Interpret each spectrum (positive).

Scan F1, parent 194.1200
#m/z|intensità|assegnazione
194.1170|100.0|precursor
135.0440|47.5|C8H7O2+ loss of C3H9N
89.0598|26.5|
58.0656|15.6|C3H8N+
136.0868|8.3|
133.0858|5.8|
152.0820|5.6|
136.0473|5.4|
135.0915|4.4|
151.0972|3.4|
153.0645|3.4|
87.0441|3.0|C4H7O2+
167.0700|2.7|
178.0971|2.6|
152.1180|2.5|
107.0487|2.5|C7H7O+ loss of C4H9NO
176.0817|2.4|
59.0495|2.4|C3H7O+
153.0767|2.3|
135.0658|2.3|
135.1164|2.3|C10H15+ loss of CHNO2
59.0607|2.2|
124.0866|2.2|
Interpretation: C11H16NO2+; most likely C11H15NO2 as [M+H]+. No structure assigned. (p = 0.84). RT 5.2 min.

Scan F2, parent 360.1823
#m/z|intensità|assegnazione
163.0754|100.0|C10H11O2+
105.0336|39.5|C7H5O+
184.8884|15.2|
164.0791|12.6|
80.9482|12.5|
73.0288|10.2|C3H5O2+
Interpretation: Tentatively Di(propylene glycol) dibenzoate, CC(COCC(C)OC(=O)c1ccccc1)OC(=O)c1ccccc1 (C20H22O5, [M+NH4]+). Likely class: Benzene and substituted derivatives. (p = 0.61). RT 5.2 min.
Chance of each structure for C20H22O5 [M+NH4]+: Di(propylene glycol) dibenzoate, CC(COCC(C)OC(=O)c1ccccc1)OC(=O)c1ccccc1, p=0.61; 2-(2-benzoyloxypropoxy)propyl benzoate, CC(COC(=O)c1ccccc1)OCC(C)OC(=O)c1ccccc1, p=0.14; 2-(1-benzoyloxypropan-2-yloxy)propyl benzoate, CC(COC(=O)c1ccccc1)OC(C)COC(=O)c1ccccc1, p=0.06; 3-(3-benzoyloxypropoxy)propyl benzoate, O=C(OCCCOCCCOC(=O)c1ccccc1)c1ccccc1, p=0.04; none of these, p=0.15

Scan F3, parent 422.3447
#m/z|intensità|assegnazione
89.0597|100.0|
195.1225|87.6|C8H19O5+
57.0704|59.3|C4H9+
71.0858|49.9|C5H11+
73.0287|49.5|C3H5O2+
133.0860|44.9|
85.1012|34.5|C6H13+
90.9767|23.1|
82.9450|20.3|
80.9480|20.0|
180.9897|19.1|
377.3268|15.5|C21H45O5+ loss of CH3NO
158.9640|14.9|
64.9778|13.0|
184.0739|8.2|
151.0963|8.1|C6H15O4+
223.1181|8.0|C9H19O6+
226.9508|7.7|
184.8892|6.8|
216.9231|6.0|
218.9199|5.2|
107.0709|4.5|C4H11O3+
Interpretation: Tentative composition C22H48NO6+. This scan alone may not settle the call. (p = 0.69). RT 5.3 min.
Chance of each structure for C22H44O6 [M+NH4]+: CCCCCCCCCCCCCOCCOCCOCCOCCOC=O (in silico), p=0.13; none of these, p=0.87

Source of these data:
Source: Homo sapiens
Instrument: Q Exactive
Method: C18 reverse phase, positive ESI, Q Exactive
Run type: standard
Extract: ethanol-water (9:1)
Keywords: SEED, untargeted metabolomics, fecal
Repository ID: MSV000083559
